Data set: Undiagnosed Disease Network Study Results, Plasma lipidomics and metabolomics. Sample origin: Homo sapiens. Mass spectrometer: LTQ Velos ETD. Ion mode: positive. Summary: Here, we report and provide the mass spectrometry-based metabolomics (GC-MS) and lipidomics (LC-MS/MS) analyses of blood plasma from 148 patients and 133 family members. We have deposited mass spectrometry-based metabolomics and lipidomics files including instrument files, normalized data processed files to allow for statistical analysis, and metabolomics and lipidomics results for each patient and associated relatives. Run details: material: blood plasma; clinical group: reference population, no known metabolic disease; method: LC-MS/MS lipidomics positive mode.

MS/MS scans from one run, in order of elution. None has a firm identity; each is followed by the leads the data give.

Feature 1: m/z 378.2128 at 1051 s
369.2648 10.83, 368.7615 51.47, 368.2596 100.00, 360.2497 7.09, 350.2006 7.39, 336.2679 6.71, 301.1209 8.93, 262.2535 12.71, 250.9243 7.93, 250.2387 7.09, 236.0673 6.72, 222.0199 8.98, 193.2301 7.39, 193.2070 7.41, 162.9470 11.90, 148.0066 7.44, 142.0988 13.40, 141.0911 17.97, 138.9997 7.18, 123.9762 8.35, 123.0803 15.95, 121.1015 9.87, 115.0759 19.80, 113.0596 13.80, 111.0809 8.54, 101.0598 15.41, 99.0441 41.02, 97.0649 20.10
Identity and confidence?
Ion formula probably C17H32NO8+. A better scan would help confirm this.

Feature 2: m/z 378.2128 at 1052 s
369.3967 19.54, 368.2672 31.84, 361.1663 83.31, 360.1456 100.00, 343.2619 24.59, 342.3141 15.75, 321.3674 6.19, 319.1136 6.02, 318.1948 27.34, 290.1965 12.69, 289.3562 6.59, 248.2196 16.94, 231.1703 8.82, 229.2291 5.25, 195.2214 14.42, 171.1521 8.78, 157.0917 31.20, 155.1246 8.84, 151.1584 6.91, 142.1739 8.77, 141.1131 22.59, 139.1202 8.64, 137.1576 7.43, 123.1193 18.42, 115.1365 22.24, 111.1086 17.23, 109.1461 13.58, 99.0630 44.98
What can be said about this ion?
Ion formula probably C17H32NO8+. A better scan would help confirm this.

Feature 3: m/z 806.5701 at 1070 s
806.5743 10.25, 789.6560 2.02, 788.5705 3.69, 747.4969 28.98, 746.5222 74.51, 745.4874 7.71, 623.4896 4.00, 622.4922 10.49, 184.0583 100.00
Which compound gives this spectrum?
Ion formula probably C46H81NO8P+. A better scan would help confirm this. Confidence 0.78.
Assigned peaks: 746.5222 = C44H75O7P+•; 747.4969 = C43H72O8P+ loss of C3H9N; 806.5743 = C46H81NO8P+ precursor

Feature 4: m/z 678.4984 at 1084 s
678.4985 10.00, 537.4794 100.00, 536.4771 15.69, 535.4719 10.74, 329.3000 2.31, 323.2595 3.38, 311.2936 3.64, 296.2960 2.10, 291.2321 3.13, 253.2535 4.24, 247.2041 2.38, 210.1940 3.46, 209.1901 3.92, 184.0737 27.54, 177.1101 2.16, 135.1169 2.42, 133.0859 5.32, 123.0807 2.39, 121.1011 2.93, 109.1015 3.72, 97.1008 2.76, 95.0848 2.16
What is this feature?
Ion formula probably C36H71NO8P+. What was isolated is the M+2 isotope of that ion. Confidence 0.74.

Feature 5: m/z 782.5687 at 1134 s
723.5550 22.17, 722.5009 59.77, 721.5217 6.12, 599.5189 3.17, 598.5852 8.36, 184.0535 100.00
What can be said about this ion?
Ion formula probably C44H81NO8P+. A better scan would help confirm this.

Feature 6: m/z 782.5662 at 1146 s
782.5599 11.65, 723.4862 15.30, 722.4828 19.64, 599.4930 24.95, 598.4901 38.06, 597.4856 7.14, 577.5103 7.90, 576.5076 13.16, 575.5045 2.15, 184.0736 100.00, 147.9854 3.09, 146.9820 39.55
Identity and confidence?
Ion formula probably C42H82NNaO8P+. Confidence 0.64.
Assigned peaks: 146.9820 = C2H5NaO4P+; 782.5599 = C42H82NNaO8P+ precursor

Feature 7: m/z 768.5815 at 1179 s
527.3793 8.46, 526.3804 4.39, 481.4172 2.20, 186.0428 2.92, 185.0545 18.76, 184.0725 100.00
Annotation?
Ion formula probably C44H81NO7P+. What was isolated is the M+2 isotope of that ion. Confidence 0.75.

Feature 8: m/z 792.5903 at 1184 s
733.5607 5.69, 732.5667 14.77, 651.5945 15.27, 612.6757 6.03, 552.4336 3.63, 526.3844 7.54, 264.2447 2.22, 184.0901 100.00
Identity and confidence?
Ion formula probably C46H83NO7P+. A better scan would help confirm this.

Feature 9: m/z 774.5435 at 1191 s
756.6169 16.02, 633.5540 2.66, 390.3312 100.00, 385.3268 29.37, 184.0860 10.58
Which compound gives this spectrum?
Ion formula probably C45H77NO7P+. A better scan would help confirm this.

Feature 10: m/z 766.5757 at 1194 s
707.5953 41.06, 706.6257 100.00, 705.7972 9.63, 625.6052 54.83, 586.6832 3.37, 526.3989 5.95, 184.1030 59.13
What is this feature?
Ion formula probably C44H81NO7P+. A better scan would help confirm this. Much of the strong signal is not assigned to this ion.

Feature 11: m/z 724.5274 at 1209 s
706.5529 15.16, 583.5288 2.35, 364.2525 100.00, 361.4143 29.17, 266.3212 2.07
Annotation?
Likely the lipid PE 36:3 (C41H76NO8P, [M+H-H2O]+). Confidence 0.72.

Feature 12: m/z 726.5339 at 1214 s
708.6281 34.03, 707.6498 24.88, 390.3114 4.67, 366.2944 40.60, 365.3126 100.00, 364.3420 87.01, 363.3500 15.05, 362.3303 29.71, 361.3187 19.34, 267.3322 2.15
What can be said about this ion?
Ion formula probably C41H75NO7P+. What was isolated is the M+2 isotope of that ion.

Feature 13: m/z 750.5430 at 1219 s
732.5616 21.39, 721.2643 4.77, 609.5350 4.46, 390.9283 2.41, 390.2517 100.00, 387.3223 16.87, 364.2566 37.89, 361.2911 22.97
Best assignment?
Ion formula probably C43H77NO7P+. A better scan would help confirm this. Confidence 0.69.
Assigned peaks: 609.5350 = C38H74O3P+

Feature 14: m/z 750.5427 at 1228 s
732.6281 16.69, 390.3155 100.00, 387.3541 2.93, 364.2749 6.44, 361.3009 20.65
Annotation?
A weak lead: PE 38:4, C43H78NO8P, [M+H-H2O]+. Confidence 0.54.
Assigned peaks: 390.3155 = C28H40N+

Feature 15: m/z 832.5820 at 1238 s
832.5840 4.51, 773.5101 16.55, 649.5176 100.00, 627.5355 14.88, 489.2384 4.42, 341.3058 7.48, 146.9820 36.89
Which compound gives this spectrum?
A weak lead: PC 38:4, C46H84NO8P, [M+Na]+. Confidence 0.50.
Assigned peaks: 146.9820 = C2H5NaO4P+; 341.3058 = C21H41O3+; 489.2384 = C25H39NaO6P+; 773.5101 = C43H75NaO8P+ loss of C3H9N; 832.5840 = C46H84NNaO8P+ precursor

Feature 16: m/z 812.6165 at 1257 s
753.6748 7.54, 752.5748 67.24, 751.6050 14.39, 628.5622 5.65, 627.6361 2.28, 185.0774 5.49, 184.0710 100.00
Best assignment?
Composition C46H87NO8P+; not identified further.

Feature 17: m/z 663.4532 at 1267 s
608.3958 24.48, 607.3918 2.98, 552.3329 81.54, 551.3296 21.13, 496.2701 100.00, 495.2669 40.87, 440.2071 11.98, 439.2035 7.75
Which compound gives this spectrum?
Likely Tris(2,4-di-tert-butylphenyl)phosphate, CC(C)(C)c1ccc(OP(=O)(Oc2ccc(C(C)(C)C)cc2C(C)(C)C)Oc2ccc(C(C)(C)C)cc2C(C)(C)C)c(C(C)(C)C)c1 (C42H63O4P, [M+H]+).

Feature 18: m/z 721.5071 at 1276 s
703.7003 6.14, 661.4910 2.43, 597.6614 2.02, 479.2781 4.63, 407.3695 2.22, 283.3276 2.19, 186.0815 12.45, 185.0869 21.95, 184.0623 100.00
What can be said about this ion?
Ion formula probably C38H73O12+. A better scan would help confirm this. Much of the strong signal is not assigned to this ion.

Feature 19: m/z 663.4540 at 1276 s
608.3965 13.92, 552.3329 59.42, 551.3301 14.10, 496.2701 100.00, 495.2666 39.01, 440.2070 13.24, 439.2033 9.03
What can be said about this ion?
Likely Tris(2,4-di-tert-butylphenyl)phosphate, CC(C)(C)c1ccc(OP(=O)(Oc2ccc(C(C)(C)C)cc2C(C)(C)C)Oc2ccc(C(C)(C)C)cc2C(C)(C)C)c(C(C)(C)C)c1 (C42H63O4P, [M+H]+).
